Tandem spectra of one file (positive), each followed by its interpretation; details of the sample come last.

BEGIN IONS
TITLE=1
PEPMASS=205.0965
103.0494 7 C3H7N2O2+ (C8H6 lost)
115.0524 9 C9H7+ (C2H6N2O2 lost)
116.0628 10
117.0563 11
118.0619 79
119.0651 9
121.0695 7
128.0465 4
130.0501 10
130.0639 10 C9H8N+ (C2H5NO2 lost)
132.0226 4
132.0802 36 C9H10N+ (C2H3NO2 lost)
133.0478 5
136.0291 5
142.0632 14 C10H8N+ (CH5NO2 lost)
143.0139 5
143.0711 35
144.0770 46
145.0814 10
146.0589 100 C9H8NO+ (C2H5NO lost)
147.0642 15
158.1108 9
159.0896 12 C10H11N2+ (CH2O2 lost)
160.0715 6
170.0585 34 C11H8NO+ (H2O + NH3 lost)
171.0603 4
188.0670 18
203.1269 7
END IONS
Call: Tentatively Tryptophan, NC(Cc1c[nH]c2ccccc12)C(=O)O (C11H12N2O2, [M+H]+). Likely class: Indoles and derivatives. Confidence 0.70. tR 0.7 min.
Structure candidates for C11H12N2O2 [M+H]+, most likely first: Tryptophan, NC(Cc1c[nH]c2ccccc12)C(=O)O, p=0.70 | something else, p=0.30

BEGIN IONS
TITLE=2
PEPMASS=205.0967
115.0532 16 C9H7+ (C2H6N2O2 lost)
116.0624 3
117.0584 9
118.0636 81 C8H8N+ from *c1c[nH]c2ccccc12
119.0647 15
121.0658 5
130.0639 9 C9H8N+ indolylmethyl (quinolinium)
131.0728 8
132.0794 21 C9H10N+ from *Cc1c[nH]c2ccccc12
133.0831 3
142.0509 7
142.0668 16
143.0434 4
143.0703 45
144.0786 44 C10H10N+ (CH3NO2 lost)
145.0649 5 C10H9O+ (CH4N2O lost)
145.0872 5
146.0570 100
147.0641 17
147.0940 3
148.0613 3
149.1087 6
159.0930 23
160.0740 3
170.0599 32 C11H8NO+ (H2O + NH3 lost)
171.0607 7
188.0696 21 C11H10NO2+ (NH3 lost)
189.0757 5
END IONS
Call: [M+H]+ of C11H12N2O2, probably Tryptophan, NC(Cc1c[nH]c2ccccc12)C(=O)O. Confidence 0.70. tR 0.7 min.
Structure candidates for C11H12N2O2 [M+H]+, most likely first: Tryptophan, NC(Cc1c[nH]c2ccccc12)C(=O)O, p=0.70 | something else, p=0.30

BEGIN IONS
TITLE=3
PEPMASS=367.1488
120.0829 9
121.0640 9 C8H9O+
130.0635 15 C9H8N+
132.0776 20
144.0814 21 C10H10N+
146.0586 62 C9H8NO+
156.0792 27 C11H10N+
168.0763 8
169.0872 7
170.0519 12
172.0591 7 C7H10NO4+ (C10H13NO3 lost)
182.0482 10
184.0723 7
188.0709 100 C11H10NO2+ (C6H13NO5 lost)
189.0726 19
207.0196 6
210.0910 11 C14H12NO+ (C3H11NO6 lost)
212.0724 8
218.0694 14
229.0951 35 C13H13N2O2+ (C4H10O5 lost)
230.0864 9
245.1101 10 C10H17N2O5+ (C7H6O2 lost)
258.0805 7
258.1083 18
276.1216 18 C15H18NO4+ (C2H5NO3 lost)
332.1110 24 C17H18NO6+ (H2O + NH3 lost)
365.1021 11
365.1754 10
END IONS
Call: Tentatively 1-beta-D-Glucopyranosyl-L-tryptophan, NC(Cc1cn(C2OC(CO)C(O)C(O)C2O)c2ccccc12)C(=O)O (C17H22N2O7, [M+H]+). Confidence 0.67. tR 0.7 min.
Structure candidates for C17H22N2O7 [M+H]+, most likely first: 1-beta-D-Glucopyranosyl-L-tryptophan, NC(Cc1cn(C2OC(CO)C(O)C(O)C2O)c2ccccc12)C(=O)O, p=0.67 | Tryptophan 2-C-mannoside, NC(Cc1c(C2OC(CO)C(O)C(O)C2O)[nH]c2ccccc12)C(=O)O, p=0.09 | something else, p=0.24

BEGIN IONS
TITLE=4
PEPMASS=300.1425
103.0506 10
109.0760 5
110.0643 4
121.0342 5
121.0625 100 C8H9O+ (C6H13NO5 lost)
122.0630 5
127.0386 5 C6H7O3+ (C8H15NO3 lost)
139.1234 6
144.0631 8 C6H10NO3+ (C8H12O3 lost)
146.0604 3
150.0941 10
151.0757 4
162.0735 7 C6H12NO4+ (C8H10O2 lost)
165.1030 4
170.0770 4
184.0672 5
191.0978 3
193.1292 4
209.1249 3
222.1060 4
223.0995 4
223.1340 9
255.1368 4
264.1217 7 C14H18NO4+ (2 H2O lost)
265.1622 4
282.1317 54 C14H20NO5+ (H2O lost)
283.1324 10
298.1775 4
END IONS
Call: Ion formula probably C14H22NO6+. This scan alone may not settle the call. Confidence 0.75. tR 0.8 min.
Structure candidates for C14H21NO6 [M+H]+, most likely first: O=CC(NCCc1ccccc1O)C(O)C(O)C(O)CO, p=0.11 | something else, p=0.89

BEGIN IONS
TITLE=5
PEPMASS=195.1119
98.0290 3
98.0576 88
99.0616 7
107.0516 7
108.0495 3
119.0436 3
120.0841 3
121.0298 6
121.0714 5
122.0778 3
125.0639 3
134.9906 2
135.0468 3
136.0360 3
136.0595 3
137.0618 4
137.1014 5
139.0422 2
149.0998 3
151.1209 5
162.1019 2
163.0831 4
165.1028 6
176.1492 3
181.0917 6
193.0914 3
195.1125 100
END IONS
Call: Ion formula C10H15N2O2+; adduct and structure open. This scan alone may not settle the call. tR 0.8 min.

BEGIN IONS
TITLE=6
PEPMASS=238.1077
98.9746 4
105.0532 5 C4H9O3+ (C8H7NO lost)
105.0692 11 C8H9+ (C4H7NO4 lost)
115.0539 7 C9H7+ (C3H9NO4 lost)
117.0579 13
119.0705 8 C5H11O3+ (C7H5NO lost)
130.0609 13
132.0797 100 C9H10N+ (C3H6O4 lost)
133.0567 5
133.0806 20
135.0873 4
146.0656 4
146.0975 6
148.0869 4
161.0483 12
161.1071 14
162.1075 5
165.0999 6
178.0423 6
179.1162 15
181.0310 4
189.0982 5
192.1027 50
193.1028 6
197.1245 5
207.1129 24
208.1083 10
220.0944 5 C12H14NO3+ (H2O lost)
END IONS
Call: Ion C12H16NO4+, likely [M+H]+ of C12H15NO4; structure open. Confidence 0.88. tR 0.8 min.

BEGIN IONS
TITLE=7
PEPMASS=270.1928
98.0598 14 C5H8NO+ (C7H16N4O lost)
99.0605 6
112.0784 6
113.1069 14 C6H13N2+ (C6H11N3O2 lost)
121.0640 12 C8H9O+ (C4H15N5O lost)
138.0509 5
138.1262 13 C9H16N+ (C3H8N4O2 lost)
141.0981 8
152.0542 6
155.0835 7
179.1237 7
183.1483 62 C10H19N2O+ (C2H5N3O lost)
184.1517 7
189.0047 6
191.1176 6 C11H15N2O+ (CH9N3O lost)
194.0840 7
195.0927 8
209.0972 6
211.1074 12
211.1446 100 C11H19N2O2+ (CH5N3 lost)
212.0733 10
212.1057 12
212.1492 15
224.1225 6
226.1176 6
239.1415 6
268.1383 6
270.1902 25 precursor
END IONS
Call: Tentatively cyclo(L-Leu-Arg), CC(C)CC1NC(=O)C(CCCNC(=N)N)NC1=O or a related isomer (C12H23N5O2, [M+H]+). This scan alone may not settle the call. Confidence 0.50. tR 0.8 min.
Structure candidates for C12H23N5O2 [M+H]+, most likely first: cyclo(L-Leu-Arg), CC(C)CC1NC(=O)C(CCCNC(=N)N)NC1=O, p=0.35 | CCC(C)C1NC(=O)C(CCCNC(=N)N)NC1=O (in silico), p=0.05 | something else, p=0.60

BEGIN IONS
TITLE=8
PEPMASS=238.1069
103.0541 8 C8H7+ (C4H9NO4 lost)
104.0567 2
105.0668 21
106.0719 3
115.0501 5
117.0571 17
119.0714 7
120.0791 3
130.0634 15 C9H8N+ (C3H8O4 lost)
131.0684 3
132.0421 3
132.0794 100 C9H10N+ (C3H6O4 lost)
133.0841 10
135.0801 5 C9H11O+ (C3H5NO3 lost)
192.1002 34 C11H14NO2+ (CH2O2 lost)
193.1030 6
207.1127 3
END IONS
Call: Tentatively 2-[(2-methoxyacetyl)amino]-3-phenylpropanoic acid, COCC(=O)NC(Cc1ccccc1)C(=O)O or a related isomer (C12H15NO4, [M+H]+). Confidence 0.51. tR 1.0 min.
Structure candidates for C12H15NO4 [M+H]+, most likely first: 2-[(2-methoxyacetyl)amino]-3-phenylpropanoic acid, COCC(=O)NC(Cc1ccccc1)C(=O)O, p=0.34 | N-lactoyl-phenylalanine, CC(O)C(=O)NC(Cc1ccccc1)C(=O)O, p=0.05 | something else, p=0.61

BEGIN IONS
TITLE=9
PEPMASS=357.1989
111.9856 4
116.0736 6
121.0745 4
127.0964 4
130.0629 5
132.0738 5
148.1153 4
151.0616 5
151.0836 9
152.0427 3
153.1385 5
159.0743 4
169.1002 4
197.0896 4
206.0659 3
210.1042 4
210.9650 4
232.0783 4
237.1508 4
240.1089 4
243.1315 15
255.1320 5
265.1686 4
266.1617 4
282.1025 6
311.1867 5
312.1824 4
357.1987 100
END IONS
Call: Low-mass fragments fit 169.1002 C13H13+, 153.1385 C9H17N2+. Formula: undetermined. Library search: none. tR 1.1 min.

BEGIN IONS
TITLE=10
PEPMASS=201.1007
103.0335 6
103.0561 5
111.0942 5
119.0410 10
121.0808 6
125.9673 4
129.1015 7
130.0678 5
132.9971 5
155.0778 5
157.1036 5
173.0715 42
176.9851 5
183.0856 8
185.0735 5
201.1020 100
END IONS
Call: Ion formula probably C12H13N2O+. This scan alone may not settle the call. tR 1.2 min.

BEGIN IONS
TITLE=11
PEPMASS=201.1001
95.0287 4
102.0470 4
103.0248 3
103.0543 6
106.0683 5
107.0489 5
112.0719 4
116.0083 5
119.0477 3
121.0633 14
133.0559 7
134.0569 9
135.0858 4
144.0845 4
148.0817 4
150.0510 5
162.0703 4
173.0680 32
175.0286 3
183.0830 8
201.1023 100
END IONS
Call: Ion formula probably C12H13N2O+. This scan alone may not settle the call. tR 1.2 min.

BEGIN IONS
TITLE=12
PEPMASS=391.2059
110.0955 4
114.0543 6 C5H8NO2+
116.0695 7 C5H10NO2+
117.0750 3
128.0925 4
128.1096 7
144.0645 5 C6H10NO3+
150.0865 4
164.1032 14
165.1065 4
166.1103 3
170.0807 4 C8H12NO3+
184.0947 4
194.1188 7
195.1177 4
212.1264 34 C11H18NO3+ (C6H13NO5 lost)
213.1370 4 C14H17N2+ (C3H14O8 lost)
216.1255 6
229.1502 9
230.0802 4
230.1382 100 C11H20NO4+ (C6H11NO4 lost)
231.1407 18
242.1016 6 C11H16NO5+ (C6H15NO3 lost)
248.1534 5
307.1613 30 C16H23N2O4+ (CH8O4 lost)
309.1731 4
319.1653 4
355.1855 23 C17H27N2O6+ (2 H2O lost)
END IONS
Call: Ion C17H31N2O8+, likely [M+H]+ of C17H30N2O8; structure open. Confidence 0.90. tR 1.3 min.
Structure candidates for C17H30N2O8 [M+H]+, most likely first: CC(C)CC(NCC(=O)C(O)C(O)C(O)CO)C(=O)N1CCCC1C(=O)O (in silico), p=0.17 | CCC(C)C(NCC(=O)C(O)C(O)C(O)CO)C(=O)N1CCCC1C(=O)O (in silico), p=0.03 | something else, p=0.80

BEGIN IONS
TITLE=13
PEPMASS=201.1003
97.0735 2
104.0553 2
106.0665 2
107.0519 2
113.0299 2
116.0501 2 C8H6N+ (C4H7NO lost)
119.0473 5 C8H7O+ (C4H6N2 lost)
121.0637 8 C8H9O+ (C4H4N2 lost)
127.0551 2
133.0460 2
133.0715 4
134.0590 6 C8H8NO+ (C4H5N lost)
154.0634 2 C11H8N+ (CH5NO lost)
160.0646 3
160.0883 3
172.1006 2
173.0694 39 C10H9N2O+ (C2H4 lost)
174.0708 5
178.9613 3
183.0857 5
201.1001 100 precursor
END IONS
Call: Ion C12H13N2O+, likely [M+H]+ of C12H12N2O; structure open. This scan alone may not settle the call. Confidence 0.83. tR 1.3 min.
Structure candidates for C12H12N2O [M+H]+, most likely first: 4-(6,7-dihydro-5H-pyrrolo[1,2-a]imidazol-3-yl)phenol, Oc1ccc(-c2cnc3n2CCC3)cc1, p=0.36 | 3-(6,7-dihydro-5H-pyrrolo[1,2-a]imidazol-3-yl)phenol, Oc1cccc(-c2cnc3n2CCC3)c1, p=0.17 | 4-(6,7-dihydro-5H-pyrrolo[1,2-a]imidazol-2-yl)phenol, Oc1ccc(-c2cn3c(n2)CCC3)cc1, p=0.05 | something else, p=0.42

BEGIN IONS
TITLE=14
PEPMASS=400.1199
98.9838 2
125.0024 2
133.0537 5
134.0553 3
136.0105 3
143.0120 4
160.0355 3
161.0095 3
161.0448 26 C6H9O5+
162.0472 4
162.0599 5
164.0322 3
176.0694 78 C10H10NO2+
177.0731 14
178.0479 100 C9H8NO3+
179.0283 4
179.0513 8
180.9433 3
181.0668 3
192.0603 3
220.0592 25 C11H10NO4+ (C6H12O6 lost)
222.1092 5 C12H16NO3+ (C5H6O7 lost)
237.1604 3
238.1074 3
279.1436 3
287.0925 3
335.0651 4
340.1070 5
END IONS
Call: Ion formula probably C17H22NO10+. Confidence 0.64. tR 1.5 min.

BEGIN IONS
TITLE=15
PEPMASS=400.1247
95.0624 3
105.0560 2
130.0659 4
131.0493 3
133.0511 4
138.0227 2
148.0718 7
149.9867 2
152.1340 2
160.0431 4
161.0450 20
162.0542 8 C9H8NO2+
173.0755 2
174.0573 3
175.9952 4
176.0706 75 C10H10NO2+
177.0728 9
178.0495 100 C9H8NO3+
179.0457 8
187.1070 4
188.0335 5 C10H6NO3+
189.0483 3
192.0649 6 C10H10NO3+
199.0769 2
203.1445 3
220.0608 35 C11H10NO4+ (C6H12O6 lost)
221.0593 4
339.2327 2
END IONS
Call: Ion formula probably C17H22NO10+. Confidence 0.64. tR 1.5 min.

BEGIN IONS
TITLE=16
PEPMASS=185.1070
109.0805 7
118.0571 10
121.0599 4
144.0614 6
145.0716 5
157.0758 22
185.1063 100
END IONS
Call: Ion formula probably C12H13N2+. tR 1.7 min.

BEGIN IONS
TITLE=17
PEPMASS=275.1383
103.0454 7
103.0568 7
105.0601 3
109.0791 4
118.0788 4
121.0633 81 C8H9O+ (C5H11N2NaO2 lost)
122.0652 6
137.0364 4
137.0679 15 C5H10N2NaO+ (C8H10O2 lost)
146.0541 6
153.0726 4
154.9671 4
155.0809 100
156.0799 14 C11H10N+ (C2H10NNaO3 lost)
171.0500 4 C8H8N2NaO+ (C5H12O2 lost)
184.1099 4
198.0634 4
200.0638 4
201.0459 4
204.9973 5
214.0861 3
217.0466 4
233.1319 4
242.1302 4
257.1377 5
258.0267 4
END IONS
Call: Ion formula probably C13H20N2NaO3+. Another ion of the same compound would help confirm this. Confidence 0.57. tR 2.1 min.

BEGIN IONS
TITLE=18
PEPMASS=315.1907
102.0916 7 C5H12NO+
110.0698 7
121.0635 17 C8H9O+ (C7H18N2O4 lost)
130.0624 9
174.1150 9
177.1392 15 C11H17N2+ (C4H10O5 lost)
178.1365 8
205.1363 9
212.0962 9
219.1476 47 C13H19N2O+ (C2H8O4 lost)
220.1489 7
225.1102 8 C12H17O4+ (C3H10N2O lost)
233.1625 15 C14H21N2O+ (CH6O4 lost)
237.1598 39 C13H21N2O2+ (C2H6O3 lost)
238.1663 9
239.1561 8
249.1559 16
251.1339 8
251.1705 7
261.1600 30 C15H21N2O2+ (3 H2O lost)
262.1584 8
265.1640 12
267.1756 15
279.1702 26 C15H23N2O3+ (2 H2O lost)
297.1804 14 C15H25N2O4+ (H2O lost)
298.1533 7
313.1722 9
315.1908 100 precursor
END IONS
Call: Ion C15H27N2O5+, likely [M+H]+ of C15H26N2O5; structure open. This scan alone may not settle the call. Confidence 0.85. tR 2.2 min.

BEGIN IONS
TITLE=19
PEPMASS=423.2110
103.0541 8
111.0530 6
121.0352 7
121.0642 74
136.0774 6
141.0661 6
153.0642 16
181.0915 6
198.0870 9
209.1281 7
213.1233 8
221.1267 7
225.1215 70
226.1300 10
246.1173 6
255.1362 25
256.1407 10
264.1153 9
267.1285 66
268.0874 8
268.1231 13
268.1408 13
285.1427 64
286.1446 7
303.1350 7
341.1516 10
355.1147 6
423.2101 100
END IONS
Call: Low-mass fragments fit 103.0541 C8H7+. Formula candidates: C21H31N2O7+ (score 0.21, explains 93%). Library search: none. tR 2.2 min.

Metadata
Source given for the study: animalia
Acquired on: maXis
Preparation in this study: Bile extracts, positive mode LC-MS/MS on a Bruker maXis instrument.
Method: positive mode LC-MS/MS, maXis
Material: bile
Title: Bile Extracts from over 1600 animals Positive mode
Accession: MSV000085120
